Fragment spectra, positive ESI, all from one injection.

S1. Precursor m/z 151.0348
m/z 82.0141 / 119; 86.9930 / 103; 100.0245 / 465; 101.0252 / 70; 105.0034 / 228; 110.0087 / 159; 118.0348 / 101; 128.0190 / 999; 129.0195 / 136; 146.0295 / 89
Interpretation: Likely magnesium adduct ion: MgC5H7N2O2+. Estimated probability 0.79. It comes off at 3.3 min.

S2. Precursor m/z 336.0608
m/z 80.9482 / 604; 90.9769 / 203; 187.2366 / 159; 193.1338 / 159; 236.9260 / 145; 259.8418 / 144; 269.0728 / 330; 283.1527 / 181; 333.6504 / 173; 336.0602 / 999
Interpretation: Reads as inorganic or metal-containing ion. Estimated probability 0.65. It comes off at 3.4 min.

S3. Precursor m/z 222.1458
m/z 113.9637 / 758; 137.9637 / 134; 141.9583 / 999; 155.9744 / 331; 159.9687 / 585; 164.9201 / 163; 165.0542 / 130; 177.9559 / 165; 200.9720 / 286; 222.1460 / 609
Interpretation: Ion formula C11H21NNaO2+; adduct and structure open. This ion alone may not settle the call. Some main peaks are unassigned, so the spectrum may be mixed. It comes off at 3.4 min.

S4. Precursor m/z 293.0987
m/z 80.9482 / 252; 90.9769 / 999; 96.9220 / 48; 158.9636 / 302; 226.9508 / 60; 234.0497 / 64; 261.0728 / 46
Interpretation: Reads as inorganic or metal-containing ion. Estimated probability 0.80. It comes off at 3.4 min.

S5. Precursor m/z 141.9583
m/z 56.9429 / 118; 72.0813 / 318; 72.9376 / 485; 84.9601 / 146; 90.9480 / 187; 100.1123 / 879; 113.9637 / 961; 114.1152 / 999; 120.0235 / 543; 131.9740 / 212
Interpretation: Reads as inorganic or metal-containing ion. Estimated probability 0.80. It comes off at 3.5 min.

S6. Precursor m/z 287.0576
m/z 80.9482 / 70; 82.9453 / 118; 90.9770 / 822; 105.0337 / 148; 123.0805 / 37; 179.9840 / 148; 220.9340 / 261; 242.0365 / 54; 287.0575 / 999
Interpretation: Reads as inorganic or metal-containing ion. Estimated probability 0.65. It comes off at 3.5 min.

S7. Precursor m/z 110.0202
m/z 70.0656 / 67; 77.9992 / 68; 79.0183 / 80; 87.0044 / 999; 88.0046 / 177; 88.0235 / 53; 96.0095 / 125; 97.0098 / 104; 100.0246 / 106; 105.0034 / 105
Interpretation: Likely magnesium adduct ion: MgC2H4N3O+. Estimated probability 0.91. It comes off at 3.6 min.

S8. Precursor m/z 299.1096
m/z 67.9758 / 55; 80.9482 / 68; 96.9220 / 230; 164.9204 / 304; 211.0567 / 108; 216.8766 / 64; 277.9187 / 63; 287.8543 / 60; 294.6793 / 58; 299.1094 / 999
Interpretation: Ion formula C12H20NaO7+; adduct and structure open. This ion alone may not settle the call. It comes off at 3.6 min.

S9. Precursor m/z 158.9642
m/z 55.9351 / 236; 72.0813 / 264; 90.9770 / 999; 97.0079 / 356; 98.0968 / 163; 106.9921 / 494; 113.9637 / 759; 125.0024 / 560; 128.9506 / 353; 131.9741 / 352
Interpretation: Reads as inorganic or metal-containing ion. A better scan would help confirm this. Estimated probability 0.78. It comes off at 3.6 min.

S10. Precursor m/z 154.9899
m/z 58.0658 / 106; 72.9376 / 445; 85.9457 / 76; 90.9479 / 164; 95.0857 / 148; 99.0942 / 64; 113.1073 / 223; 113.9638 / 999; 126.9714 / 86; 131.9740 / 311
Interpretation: Reads as inorganic or metal-containing ion. Estimated probability 0.80. It comes off at 3.7 min.

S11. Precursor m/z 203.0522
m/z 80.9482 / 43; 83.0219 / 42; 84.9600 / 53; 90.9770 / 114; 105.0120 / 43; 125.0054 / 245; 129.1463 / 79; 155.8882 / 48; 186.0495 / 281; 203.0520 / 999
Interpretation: Likely Diphenylsulfoxide, [O-][S+](c1ccccc1)c1ccccc1 (C12H10OS, [M+H]+). It comes off at 3.7 min.

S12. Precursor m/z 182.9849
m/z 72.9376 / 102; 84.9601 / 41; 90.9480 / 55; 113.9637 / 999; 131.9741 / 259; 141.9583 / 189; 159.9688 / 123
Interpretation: Reads as inorganic or metal-containing ion. Estimated probability 0.80. It comes off at 3.7 min.

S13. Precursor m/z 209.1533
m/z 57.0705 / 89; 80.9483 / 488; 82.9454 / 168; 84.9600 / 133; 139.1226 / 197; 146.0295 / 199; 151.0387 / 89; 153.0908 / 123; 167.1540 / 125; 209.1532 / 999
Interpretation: Ion formula C13H21O2+; adduct and structure open. A better scan would help confirm this. Some main peaks are unassigned, so the spectrum may be mixed. It comes off at 3.7 min.

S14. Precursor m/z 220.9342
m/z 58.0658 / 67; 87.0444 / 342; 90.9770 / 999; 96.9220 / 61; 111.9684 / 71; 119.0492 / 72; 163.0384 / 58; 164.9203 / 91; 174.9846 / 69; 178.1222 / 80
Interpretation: Reads as inorganic or metal-containing ion. Estimated probability 0.80. It comes off at 3.7 min.

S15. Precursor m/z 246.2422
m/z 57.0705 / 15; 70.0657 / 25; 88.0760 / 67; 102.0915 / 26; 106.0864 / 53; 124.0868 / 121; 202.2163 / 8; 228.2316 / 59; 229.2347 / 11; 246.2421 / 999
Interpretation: Ion formula C14H32NO2+; adduct and structure open. Estimated probability 1.00. It comes off at 3.8 min.
Assigned peaks: 246.2421 = precursor | 228.2316 = C14H30NO+ loss of H2O | 202.2163 = C12H28NO+ loss of C2H4O | 57.0705 = C4H9+

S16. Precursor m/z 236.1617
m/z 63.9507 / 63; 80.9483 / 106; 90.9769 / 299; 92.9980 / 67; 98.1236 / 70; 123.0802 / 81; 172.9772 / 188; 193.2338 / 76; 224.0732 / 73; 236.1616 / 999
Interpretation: Reads as inorganic or metal-containing ion. A better scan would help confirm this. Estimated probability 0.78. It comes off at 3.8 min.

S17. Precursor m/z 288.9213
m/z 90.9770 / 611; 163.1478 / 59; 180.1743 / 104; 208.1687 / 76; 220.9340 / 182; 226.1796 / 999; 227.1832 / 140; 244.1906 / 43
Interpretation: Reads as inorganic or metal-containing ion. A better scan would help confirm this. Estimated probability 0.78. It comes off at 3.8 min.

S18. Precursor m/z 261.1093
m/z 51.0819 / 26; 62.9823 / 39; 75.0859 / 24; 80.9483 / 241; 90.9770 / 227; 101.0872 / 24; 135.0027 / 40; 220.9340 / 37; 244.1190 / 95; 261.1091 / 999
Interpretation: Ion formula C13H18NaO4+; adduct and structure open. This ion alone may not settle the call. It comes off at 3.8 min.

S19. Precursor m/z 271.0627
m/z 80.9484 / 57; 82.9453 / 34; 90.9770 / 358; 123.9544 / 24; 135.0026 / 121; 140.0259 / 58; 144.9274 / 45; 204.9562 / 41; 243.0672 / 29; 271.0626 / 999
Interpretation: Ion formula C15H12ClN2O+; adduct and structure open. A better scan would help confirm this. It comes off at 3.8 min.

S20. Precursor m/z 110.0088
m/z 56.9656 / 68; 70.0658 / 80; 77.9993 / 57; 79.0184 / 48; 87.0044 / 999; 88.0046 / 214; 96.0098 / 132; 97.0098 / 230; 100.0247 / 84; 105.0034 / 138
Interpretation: Likely magnesium adduct ion: MgC3H4NO2+. Estimated probability 0.94. It comes off at 3.8 min.

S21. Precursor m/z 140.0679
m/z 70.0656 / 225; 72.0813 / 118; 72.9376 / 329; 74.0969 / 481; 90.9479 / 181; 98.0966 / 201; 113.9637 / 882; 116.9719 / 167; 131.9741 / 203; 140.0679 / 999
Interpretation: No formula scored well. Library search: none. It comes off at 3.9 min.

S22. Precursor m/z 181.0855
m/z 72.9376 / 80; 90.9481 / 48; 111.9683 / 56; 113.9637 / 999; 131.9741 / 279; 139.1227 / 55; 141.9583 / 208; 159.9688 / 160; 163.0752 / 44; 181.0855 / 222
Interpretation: Best ion formula, uncertain: C10H13O3+. Some main peaks are unassigned, so the spectrum may be mixed. It comes off at 3.9 min.

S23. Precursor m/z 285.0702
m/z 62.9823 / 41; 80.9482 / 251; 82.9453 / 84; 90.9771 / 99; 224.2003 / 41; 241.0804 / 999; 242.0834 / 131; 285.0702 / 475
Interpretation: Reads as inorganic or metal-containing ion. A better scan would help confirm this. Estimated probability 0.78. It comes off at 3.9 min.

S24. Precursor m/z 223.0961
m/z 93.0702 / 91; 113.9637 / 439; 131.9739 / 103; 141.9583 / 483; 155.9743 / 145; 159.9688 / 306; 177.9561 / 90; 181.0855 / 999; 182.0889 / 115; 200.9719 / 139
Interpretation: C12H15O4+; most likely C12H14O4 as [M+H]+. No structure assigned. Some main peaks are unassigned, so the spectrum may be mixed. It comes off at 3.9 min.

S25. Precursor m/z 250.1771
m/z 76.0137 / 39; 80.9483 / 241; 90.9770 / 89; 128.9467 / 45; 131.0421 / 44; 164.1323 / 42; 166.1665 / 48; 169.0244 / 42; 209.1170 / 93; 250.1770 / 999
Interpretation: Ion formula C13H25NNaO2+; adduct and structure open. This ion alone may not settle the call. It comes off at 3.9 min.

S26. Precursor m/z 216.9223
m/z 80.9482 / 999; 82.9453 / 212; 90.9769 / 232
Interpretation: Likely salt cluster ion: C2O2ClF3Na3+. Estimated probability 0.97. It comes off at 4.0 min.

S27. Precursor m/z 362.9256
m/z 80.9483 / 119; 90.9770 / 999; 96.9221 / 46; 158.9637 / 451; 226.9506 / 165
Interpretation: Reads as inorganic or metal-containing ion. Estimated probability 0.80. It comes off at 4.0 min.

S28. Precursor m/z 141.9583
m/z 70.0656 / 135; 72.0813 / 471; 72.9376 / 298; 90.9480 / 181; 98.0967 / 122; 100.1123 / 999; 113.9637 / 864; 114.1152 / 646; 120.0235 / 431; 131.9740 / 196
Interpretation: Reads as inorganic or metal-containing ion. Estimated probability 0.80. It comes off at 4.0 min.

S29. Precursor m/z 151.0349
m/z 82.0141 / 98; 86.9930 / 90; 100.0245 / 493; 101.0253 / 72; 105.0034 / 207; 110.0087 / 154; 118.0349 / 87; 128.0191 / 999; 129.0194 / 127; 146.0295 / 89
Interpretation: Likely magnesium adduct ion: MgC5H7N2O2+. Estimated probability 0.79. It comes off at 4.0 min.

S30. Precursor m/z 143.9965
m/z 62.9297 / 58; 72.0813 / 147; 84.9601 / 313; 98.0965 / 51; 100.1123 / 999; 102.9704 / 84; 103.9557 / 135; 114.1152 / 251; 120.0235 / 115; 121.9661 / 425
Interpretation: No formula scored well. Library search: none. It comes off at 4.0 min.

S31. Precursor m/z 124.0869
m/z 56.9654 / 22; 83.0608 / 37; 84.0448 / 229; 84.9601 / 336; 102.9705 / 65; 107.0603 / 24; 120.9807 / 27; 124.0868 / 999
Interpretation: Best ion formula, uncertain: C6H10N3+. This spectrum alone may not be enough to confirm it. It comes off at 4.0 min.

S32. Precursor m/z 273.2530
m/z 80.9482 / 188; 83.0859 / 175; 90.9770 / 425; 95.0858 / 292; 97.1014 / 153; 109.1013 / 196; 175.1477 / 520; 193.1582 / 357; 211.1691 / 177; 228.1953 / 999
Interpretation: Neutral losses: C2H7N to 228.1953. By mass alone: 97.1014 C7H13+, 83.0859 C6H11+. No formula scored well. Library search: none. It comes off at 4.1 min.

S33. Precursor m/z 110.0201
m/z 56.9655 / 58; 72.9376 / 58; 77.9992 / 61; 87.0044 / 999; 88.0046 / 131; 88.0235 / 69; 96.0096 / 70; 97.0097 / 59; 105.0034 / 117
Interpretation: Likely magnesium adduct ion: MgC2H4N3O+. Estimated probability 0.91. It comes off at 4.1 min.

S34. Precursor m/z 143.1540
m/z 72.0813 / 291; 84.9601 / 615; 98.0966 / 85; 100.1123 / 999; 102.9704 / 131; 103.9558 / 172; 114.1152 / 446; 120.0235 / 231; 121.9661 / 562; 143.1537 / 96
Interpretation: C8H19N2+; most likely C8H18N2 as [M+H]+. No structure assigned. Estimated probability 0.73. It comes off at 4.1 min.
Assigned peaks: 143.1537 = precursor | 100.1123 = C6H14N+ loss of C2H5N | 98.0966 = C6H12N+ loss of C2H7N | 72.0813 = C4H10N+ loss of C4H9N

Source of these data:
Source: Homo sapiens
Mass spectrometer: Q Exactive
Material: blood plasma
Title: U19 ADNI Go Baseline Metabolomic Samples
Keywords: plasma
